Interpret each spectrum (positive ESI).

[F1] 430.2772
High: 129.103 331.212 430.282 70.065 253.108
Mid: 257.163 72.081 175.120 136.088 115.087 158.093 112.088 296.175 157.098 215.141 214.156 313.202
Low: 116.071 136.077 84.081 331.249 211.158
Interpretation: Low-mass fragments fit 84.081 C5H10N+, 72.081 C4H10N+, 70.065 C4H8N+. Elutes at 2.1 min.

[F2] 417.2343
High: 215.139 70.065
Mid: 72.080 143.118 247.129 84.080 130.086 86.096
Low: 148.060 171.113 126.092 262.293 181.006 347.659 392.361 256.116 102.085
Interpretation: Best ion formula, uncertain: C18H33N4O7+. Elutes at 2.1 min.
Peaks:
- 70.065 C4H8N+
- 72.080 C4H10N+
- 84.080 C5H10N+
- 86.096 C5H12N+
- 126.092 C7H12NO+
- 130.086 C6H12NO2+
- 143.118 C7H15N2O+
- 148.060 C5H10NO4+
- 171.113 C8H15N2O2+
- 215.139 C10H19N2O3+
- 247.129 C10H19N2O5+ loss of C8H14N2O2

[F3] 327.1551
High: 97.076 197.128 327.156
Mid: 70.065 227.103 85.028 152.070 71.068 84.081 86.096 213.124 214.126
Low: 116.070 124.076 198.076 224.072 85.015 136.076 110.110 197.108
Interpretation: Best ion formula, uncertain: C15H23N2O6+. Elutes at 2.1 min.
Peaks:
- 70.065 C4H8N+
- 84.081 C5H10N+
- 85.028 C4H5O2+
- 86.096 C5H12N+
- 97.076 C5H9N2+
- 116.070 C5H10NO2+
- 124.076 C7H10NO+
- 136.076 C8H10NO+ loss of C7H13NO5
- 152.070 C8H10NO2+ loss of C7H13NO4
- 197.128 C10H17N2O2+ loss of C5H6O4
- 198.076 C9H12NO4+ loss of C6H11NO2
- 213.124 C10H17N2O3+ loss of C5H6O3
- 227.103 C10H15N2O4+ loss of C5H8O2
- 327.156 precursor

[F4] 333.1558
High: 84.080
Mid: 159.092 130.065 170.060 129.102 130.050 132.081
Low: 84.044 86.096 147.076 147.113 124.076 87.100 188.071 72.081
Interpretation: Tentatively tryptophylglutamine, NC(=O)CCC(NC(=O)C(N)Cc1c[nH]c2ccccc12)C(=O)O or a related isomer (C16H20N4O4, [M+H]+). Elutes at 2.1 min.
Peaks:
- 84.044 C4H6NO+
- 84.080 C5H10N+
- 86.096 C5H12N+
- 124.076 C7H10NO+
- 129.102 C6H13N2O+
- 130.050 C5H8NO3+
- 130.065 C9H8N+
- 132.081 C9H10N+
- 147.076 C5H11N2O3+ loss of C11H10N2O
- 147.113 C6H15N2O2+ loss of C10H6N2O2
- 159.092 C10H11N2+ loss of C6H10N2O4
- 170.060 C11H8NO+ loss of C5H13N3O3
Structure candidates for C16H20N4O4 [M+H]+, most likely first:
- 0.55 tryptophylglutamine, NC(=O)CCC(NC(=O)C(N)Cc1c[nH]c2ccccc12)C(=O)O
- 0.45 other

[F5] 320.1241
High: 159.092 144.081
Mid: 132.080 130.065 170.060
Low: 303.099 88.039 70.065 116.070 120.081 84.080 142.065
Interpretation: [M+H]+ of C15H17N3O5; probably Tryptophyl-Aspartate, NC(Cc1c[nH]c2ccccc12)C(=O)NC(CC(=O)O)C(=O)O or a near isomer. Elutes at 2.2 min.
Peaks:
- 70.065 C4H8N+
- 88.039 C3H6NO2+
- 116.070 C5H10NO2+
- 130.065 C9H8N+ loss of C6H10N2O5
- 132.080 C9H10N+ loss of C6H8N2O5
- 144.081 C10H10N+ loss of C5H8N2O5
- 159.092 C10H11N2+ loss of C5H7NO5
- 170.060 C11H8NO+ loss of C4H10N2O4
Structure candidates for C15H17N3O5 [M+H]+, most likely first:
- 0.71 Tryptophyl-Aspartate, NC(Cc1c[nH]c2ccccc12)C(=O)NC(CC(=O)O)C(=O)O
- 0.29 other

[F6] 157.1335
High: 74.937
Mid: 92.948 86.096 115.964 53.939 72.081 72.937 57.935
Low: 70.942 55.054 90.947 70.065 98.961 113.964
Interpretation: Composition C8H17N2O+; not identified further. A better scan would help confirm this. Some main peaks are unassigned, so the spectrum may be mixed. Elutes at 2.1 min.

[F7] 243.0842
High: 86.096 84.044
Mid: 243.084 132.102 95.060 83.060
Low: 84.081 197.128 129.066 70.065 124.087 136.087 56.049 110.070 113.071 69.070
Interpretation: Low-mass fragments fit 124.087 C6H10N3+, 95.060 C5H7N2+, 84.081 C5H10N+, 84.044 C4H6NO+, 83.060 C4H7N2+, 70.065 C4H8N+. Elutes at 2.0 min.

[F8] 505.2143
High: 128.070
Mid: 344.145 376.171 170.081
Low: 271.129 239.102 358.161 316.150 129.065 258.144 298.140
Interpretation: Best ion formula, uncertain: C20H33N4O11+. Elutes at 2.1 min.
Peaks:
- 128.070 C6H10NO2+
- 170.081 C8H12NO3+
- 239.102 C11H15N2O4+
- 271.129 C12H19N2O5+
- 316.150 C13H22N3O6+ loss of C7H11NO5
- 344.145 C14H22N3O7+ loss of C6H11NO4
- 358.161 C15H24N3O7+ loss of C5H9NO4
- 376.171 C15H26N3O8+ loss of C5H7NO3

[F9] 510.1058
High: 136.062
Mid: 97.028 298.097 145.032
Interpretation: Ion C16H25N5O10PS+, likely [M+H]+ of C16H24N5O10PS; structure open. Likely class: Purine nucleotides. Elutes at 2.1 min.
Peaks:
- 97.028 C5H5O2+
- 136.062 C5H6N5+
- 145.032 C6H9O2S+
Structure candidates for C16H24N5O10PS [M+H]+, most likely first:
- 0.11 CSCC1OC(n2cnc3c(=N)n(C4OC(COP(=O)(O)O)C(O)C4O)cnc32)C(O)C1O (in silico)
- 0.89 other

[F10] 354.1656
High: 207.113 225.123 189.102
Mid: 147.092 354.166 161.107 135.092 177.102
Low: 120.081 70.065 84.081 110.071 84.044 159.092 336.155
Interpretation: Best ion formula, uncertain: C16H24N3O6+. This ion alone may not settle the call. Elutes at 2.1 min.
Peaks:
- 70.065 C4H8N+
- 84.081 C5H10N+
- 110.071 C5H8N3+
- 120.081 C8H10N+
- 135.092 C8H11N2+
- 147.092 C9H11N2+
- 161.107 C10H13N2+ loss of C6H11NO6
- 177.102 C10H13N2O+ loss of C6H11NO5
- 189.102 C11H13N2O+ loss of C5H11NO5
- 207.113 C11H15N2O2+ loss of C5H9NO4
- 225.123 C11H17N2O3+ loss of C5H7NO3
- 354.166 precursor

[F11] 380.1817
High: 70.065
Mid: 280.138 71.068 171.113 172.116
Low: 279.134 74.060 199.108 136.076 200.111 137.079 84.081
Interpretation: Tentatively Thr-Pro-Tyr, CC(O)C(N)C(=O)N1CCCC1C(=O)NC(Cc1ccc(O)cc1)C(=O)O or a related isomer (C18H25N3O6, [M+H]+). Elutes at 2.1 min.
Peaks:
- 70.065 C4H8N+
- 74.060 C3H8NO+
- 136.076 C8H10NO+
- 171.113 C8H15N2O2+
- 199.108 C9H15N2O3+ loss of C9H11NO3
- 279.134 C14H19N2O4+ loss of C4H7NO2
Structure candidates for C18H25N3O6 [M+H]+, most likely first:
- 0.51 Thr-Pro-Tyr, CC(O)C(N)C(=O)N1CCCC1C(=O)NC(Cc1ccc(O)cc1)C(=O)O
- 0.49 other

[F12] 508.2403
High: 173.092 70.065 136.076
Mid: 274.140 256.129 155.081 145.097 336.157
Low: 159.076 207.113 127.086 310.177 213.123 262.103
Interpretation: Ion C23H34N5O8+, likely [M+H]+ of C23H33N5O8; structure open. Elutes at 2.2 min.
Peaks:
- 70.065 C4H8N+
- 127.086 C6H11N2O+
- 136.076 C8H10NO+
- 145.097 C6H13N2O2+
- 155.081 C7H11N2O2+
- 159.076 C6H11N2O3+
- 173.092 C7H13N2O3+
- 207.113 C11H15N2O2+
- 256.129 C11H18N3O4+
- 274.140 C11H20N3O5+
- 336.157 C18H24O6+•

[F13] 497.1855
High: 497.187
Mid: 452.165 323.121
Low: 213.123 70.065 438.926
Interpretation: Ion C19H30N4NaO10+, likely [M+Na]+ of C19H30N4O10; structure open. Likely class: Carboxylic acids and derivatives. This ion alone may not settle the call. Elutes at 2.1 min.
Peaks:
- 70.065 C4H8N+
- 213.123 C10H17N2O3+
- 323.121 C13H20N2NaO6+ loss of C6H10N2O4
- 452.165 C18H27N3NaO9+ loss of CH3NO
- 497.187 precursor

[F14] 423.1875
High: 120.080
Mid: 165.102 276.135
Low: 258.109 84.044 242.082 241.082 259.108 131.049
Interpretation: [M+H]+ of C19H26N4O7; probably Phe-Gln-Glu, NC(=O)CCC(NC(=O)C(N)Cc1ccccc1)C(=O)NC(CCC(=O)O)C(=O)O or a near isomer. Elutes at 2.1 min.
Peaks:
- 84.044 C4H6NO+
- 120.080 C8H10N+
- 165.102 C9H13N2O+
- 276.135 C16H20O4+•
Structure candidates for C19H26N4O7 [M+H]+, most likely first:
- 0.70 Phe-Gln-Glu, NC(=O)CCC(NC(=O)C(N)Cc1ccccc1)C(=O)NC(CCC(=O)O)C(=O)O
- 0.30 other

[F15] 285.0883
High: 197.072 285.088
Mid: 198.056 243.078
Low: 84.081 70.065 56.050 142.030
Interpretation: Tentatively 2-acetamido-4-(2-acetamidoethylsulfanyl)butanoic acid, CC(=O)NCCSCCC(NC(C)=O)C(=O)O (C10H18N2O4S, [M+Na]+). This ion alone may not settle the call. Elutes at 2.0 min.
Peaks:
- 56.050 C3H6N+
- 70.065 C4H8N+
- 84.081 C5H10N+
- 197.072 C7H14N2NaOS+ loss of C3H4O3
- 198.056 C7H13NNaO2S+ loss of C3H5NO2
- 243.078 C8H16N2NaO3S+ loss of C2H2O
- 285.088 precursor

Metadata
Source: Amycolatopsis japonicum
Acquired on: Orbitrap ID-X
Preparation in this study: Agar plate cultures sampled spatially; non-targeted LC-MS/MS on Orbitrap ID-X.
Setting: agar plate
Dataset: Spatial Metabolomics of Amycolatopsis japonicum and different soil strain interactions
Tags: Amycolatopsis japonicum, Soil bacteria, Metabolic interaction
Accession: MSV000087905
